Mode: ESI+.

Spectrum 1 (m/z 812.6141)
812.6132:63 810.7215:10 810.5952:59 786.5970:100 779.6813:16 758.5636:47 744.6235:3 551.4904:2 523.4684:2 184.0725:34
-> C46H87NO8P+; most likely C46H86NO8P as [M+H]+. No structure assigned. (p = 0.71). tR 9.6 min.
Annotated peaks: m/z 812.6132 precursor; m/z 786.5970 C44H85NO8P+ (loss of C2H2); m/z 758.5636 C42H81NO8P+ (loss of C4H6); m/z 184.0725 C5H15NO4P+

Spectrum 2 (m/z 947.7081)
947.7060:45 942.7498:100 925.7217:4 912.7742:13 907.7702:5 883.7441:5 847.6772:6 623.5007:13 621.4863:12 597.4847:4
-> Tentative composition C61H96NaO6+. Some main peaks are unassigned, so the spectrum may be mixed. tR 9.8 min.

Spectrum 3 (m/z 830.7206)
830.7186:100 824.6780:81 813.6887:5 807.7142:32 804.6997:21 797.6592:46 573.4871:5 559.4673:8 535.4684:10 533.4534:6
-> The ion is C52H96NO6+. A better scan would help confirm this. Some main peaks are unassigned, so the spectrum may be mixed. tR 9.9 min.

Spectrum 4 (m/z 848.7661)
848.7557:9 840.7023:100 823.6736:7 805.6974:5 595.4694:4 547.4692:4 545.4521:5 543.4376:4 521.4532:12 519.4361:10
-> Tentative composition C53H102NO6+. Some main peaks are unassigned, so the spectrum may be mixed. tR 9.7 min.

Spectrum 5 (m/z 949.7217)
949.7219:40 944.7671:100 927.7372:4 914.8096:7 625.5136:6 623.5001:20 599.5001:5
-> The ion is C61H98NaO6+. Another ion of the same compound would help confirm this. Some main peaks are unassigned, so the spectrum may be mixed. tR 10.0 min.

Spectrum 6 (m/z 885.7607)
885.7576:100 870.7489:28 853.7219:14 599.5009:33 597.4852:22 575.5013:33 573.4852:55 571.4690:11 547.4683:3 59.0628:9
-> Tentative composition C55H101N2O6+. Another ion of the same compound would help confirm this. (p = 0.67). tR 10.0 min.

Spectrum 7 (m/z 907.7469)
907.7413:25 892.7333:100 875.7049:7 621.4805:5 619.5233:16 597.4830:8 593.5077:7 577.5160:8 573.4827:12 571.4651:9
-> The ion is C57H99N2O6+. Another ion of the same compound would help confirm this. tR 9.8 min.

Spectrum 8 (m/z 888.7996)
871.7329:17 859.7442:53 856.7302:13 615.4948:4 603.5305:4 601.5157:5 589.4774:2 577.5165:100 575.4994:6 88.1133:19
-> C56H106NO6+; most likely C56H102O6 as [M+NH4]+. No structure assigned. tR 10.0 min.

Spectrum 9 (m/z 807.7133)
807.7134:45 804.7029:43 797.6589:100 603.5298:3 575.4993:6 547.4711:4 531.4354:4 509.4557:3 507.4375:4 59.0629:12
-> Tentative composition C49H95N2O6+. Another ion of the same compound would help confirm this. Some main peaks are unassigned, so the spectrum may be mixed. tR 9.9 min.

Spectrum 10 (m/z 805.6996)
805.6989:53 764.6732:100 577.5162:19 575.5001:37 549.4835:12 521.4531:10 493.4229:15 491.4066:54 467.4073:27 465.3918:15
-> Tentative composition C49H93N2O6+. Another ion of the same compound would help confirm this. (p = 0.70). tR 9.6 min.
Annotated peaks: m/z 805.6989 precursor; m/z 764.6732 C47H90NO6+ (loss of C2H3N); m/z 467.4073 C29H55O4+

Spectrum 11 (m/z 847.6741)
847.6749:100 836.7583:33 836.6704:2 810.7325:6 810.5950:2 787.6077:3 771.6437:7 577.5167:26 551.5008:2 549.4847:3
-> Tentative composition C53H92NaO6+. A better scan would help confirm this. tR 9.8 min.

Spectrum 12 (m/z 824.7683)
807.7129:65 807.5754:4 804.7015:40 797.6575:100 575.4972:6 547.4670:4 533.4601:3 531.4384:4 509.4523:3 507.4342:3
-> Tentative composition C51H102NO6+. Some main peaks are unassigned, so the spectrum may be mixed. tR 9.9 min.

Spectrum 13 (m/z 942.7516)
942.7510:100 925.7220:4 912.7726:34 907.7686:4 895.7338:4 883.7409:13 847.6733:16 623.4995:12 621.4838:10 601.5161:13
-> The ion is C61H100NO6+. (p = 0.92). tR 9.8 min.
Annotated peaks: m/z 942.7510 precursor; m/z 925.7220 C61H97O6+ (loss of NH3); m/z 883.7409 C59H97NO4+•; m/z 847.6733 C54H89NO6+•; m/z 623.4995 C41H67O4+; m/z 621.4838 C41H65O4+; m/z 601.5161 C39H69O4+

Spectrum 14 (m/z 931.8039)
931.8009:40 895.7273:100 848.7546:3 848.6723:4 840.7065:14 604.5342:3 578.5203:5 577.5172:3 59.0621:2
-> Tentative composition C57H107N2O7+. Another ion of the same compound would help confirm this. Some main peaks are unassigned, so the spectrum may be mixed. tR 9.7 min.

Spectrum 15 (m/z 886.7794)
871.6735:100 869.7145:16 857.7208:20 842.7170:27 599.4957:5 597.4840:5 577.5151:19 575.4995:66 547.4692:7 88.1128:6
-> The ion is C56H104NO6+. tR 9.8 min.

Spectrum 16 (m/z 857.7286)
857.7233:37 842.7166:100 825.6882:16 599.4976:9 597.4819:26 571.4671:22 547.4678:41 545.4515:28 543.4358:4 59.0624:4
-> Tentative composition C53H97N2O6+. Another ion of the same compound would help confirm this. (p = 0.69). tR 9.8 min.
Annotated peaks: m/z 857.7233 precursor; m/z 825.6882 C52H91NO6+•; m/z 599.4976 C34H67N2O6+; m/z 597.4819 C34H65N2O6+; m/z 571.4671 C32H63N2O6+; m/z 545.4515 C30H61N2O6+; m/z 543.4358 C30H59N2O6+

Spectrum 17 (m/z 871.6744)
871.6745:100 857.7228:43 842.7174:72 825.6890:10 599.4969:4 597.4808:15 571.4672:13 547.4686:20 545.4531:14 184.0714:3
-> Tentative composition C55H92NaO6+. tR 9.8 min.

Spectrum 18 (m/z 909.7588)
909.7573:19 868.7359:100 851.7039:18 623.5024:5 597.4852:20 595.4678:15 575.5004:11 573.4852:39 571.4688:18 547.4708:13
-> Tentative composition C57H101N2O6+. Another ion of the same compound would help confirm this. (p = 0.86). tR 9.9 min.
Annotated peaks: m/z 909.7573 precursor; m/z 868.7359 C55H98NO6+ (loss of C2H3N); m/z 851.7039 C54H93NO6+•

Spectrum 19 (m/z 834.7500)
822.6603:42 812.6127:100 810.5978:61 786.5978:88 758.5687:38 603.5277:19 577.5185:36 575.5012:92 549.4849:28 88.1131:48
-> Tentative composition C52H100NO6+. tR 9.6 min.

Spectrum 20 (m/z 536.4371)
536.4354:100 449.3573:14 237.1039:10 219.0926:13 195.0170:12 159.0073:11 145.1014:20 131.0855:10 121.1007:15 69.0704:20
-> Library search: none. Formula: undetermined. By mass alone: 145.1014 C11H13+, 131.0855 C10H11+, 121.1007 C9H13+, 69.0704 C5H9+. tR 9.6 min.

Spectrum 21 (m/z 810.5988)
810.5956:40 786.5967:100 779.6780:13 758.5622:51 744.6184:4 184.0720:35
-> Tentative composition C46H85NO8P+. tR 9.6 min.

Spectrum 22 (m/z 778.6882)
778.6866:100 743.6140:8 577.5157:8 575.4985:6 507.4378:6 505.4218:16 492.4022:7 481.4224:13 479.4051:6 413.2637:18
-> The ion is C48H92NO6+. A better scan would help confirm this. tR 9.8 min.

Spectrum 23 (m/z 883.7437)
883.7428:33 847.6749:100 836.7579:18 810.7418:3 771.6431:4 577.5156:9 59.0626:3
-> Tentative composition C55H99N2O6+. Another ion of the same compound would help confirm this. Some main peaks are unassigned, so the spectrum may be mixed. tR 9.8 min.

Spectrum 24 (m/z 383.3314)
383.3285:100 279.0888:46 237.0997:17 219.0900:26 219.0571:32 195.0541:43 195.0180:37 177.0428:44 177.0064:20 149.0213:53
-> Tentative composition C27H43O+. May be an in-source fragment. Some main peaks are unassigned, so the spectrum may be mixed. tR 9.6 min.

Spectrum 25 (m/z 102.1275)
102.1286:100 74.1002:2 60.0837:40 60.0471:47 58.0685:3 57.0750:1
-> Tentative composition C6H16N+. tR 9.8 min.

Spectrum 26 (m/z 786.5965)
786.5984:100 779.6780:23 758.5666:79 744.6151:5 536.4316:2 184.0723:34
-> Tentative composition C44H85NO8P+. Class: Glycerophospholipids. (p = 0.80). tR 9.6 min.
Annotated peaks: m/z 786.5984 precursor; m/z 758.5666 C42H81NO8P+ (loss of C2H4); m/z 184.0723 C5H15NO4P+

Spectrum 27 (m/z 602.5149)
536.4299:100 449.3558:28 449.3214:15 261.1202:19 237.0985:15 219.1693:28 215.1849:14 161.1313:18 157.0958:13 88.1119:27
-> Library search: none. Formula: undetermined. By mass alone: 88.1119 C5H14N+. tR 9.6 min.

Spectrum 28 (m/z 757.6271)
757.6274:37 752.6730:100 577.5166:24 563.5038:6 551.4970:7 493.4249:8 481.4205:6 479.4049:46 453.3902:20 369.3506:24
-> Tentative composition C46H86NaO6+. (p = 0.75). tR 9.7 min.
Annotated peaks: m/z 757.6274 precursor; m/z 551.4970 C33H68NaO4+; m/z 481.4205 C28H58NaO4+; m/z 479.4049 C28H56NaO4+; m/z 453.3902 C26H54NaO4+

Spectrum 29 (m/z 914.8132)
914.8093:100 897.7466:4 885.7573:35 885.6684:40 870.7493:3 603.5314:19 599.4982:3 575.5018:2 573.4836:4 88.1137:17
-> The ion is C58H108NO6+. tR 10.0 min.

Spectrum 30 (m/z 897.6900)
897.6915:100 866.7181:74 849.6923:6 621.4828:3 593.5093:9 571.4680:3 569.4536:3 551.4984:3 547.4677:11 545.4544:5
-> Tentative composition C57H94NaO6+. A better scan would help confirm this. tR 9.8 min.

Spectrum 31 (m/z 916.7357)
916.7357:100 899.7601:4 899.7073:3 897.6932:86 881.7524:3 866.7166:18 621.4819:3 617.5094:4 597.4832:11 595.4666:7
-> The ion is C59H98NO6+. tR 9.8 min.

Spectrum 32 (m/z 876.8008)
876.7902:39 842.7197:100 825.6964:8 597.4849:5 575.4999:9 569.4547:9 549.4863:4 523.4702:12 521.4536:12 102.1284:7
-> Tentative composition C55H106NO6+. tR 10.0 min.

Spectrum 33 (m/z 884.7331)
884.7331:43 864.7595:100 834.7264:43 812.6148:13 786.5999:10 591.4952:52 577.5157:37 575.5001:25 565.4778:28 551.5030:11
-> The ion is C55H98NO7+. A better scan would help confirm this. tR 9.6 min.

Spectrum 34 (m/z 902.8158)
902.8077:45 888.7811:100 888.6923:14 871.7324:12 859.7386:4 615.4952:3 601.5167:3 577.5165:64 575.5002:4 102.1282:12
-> The ion is C57H108NO6+. tR 10.0 min.

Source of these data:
Sample origin: Homo sapiens
Material: plasma
Project: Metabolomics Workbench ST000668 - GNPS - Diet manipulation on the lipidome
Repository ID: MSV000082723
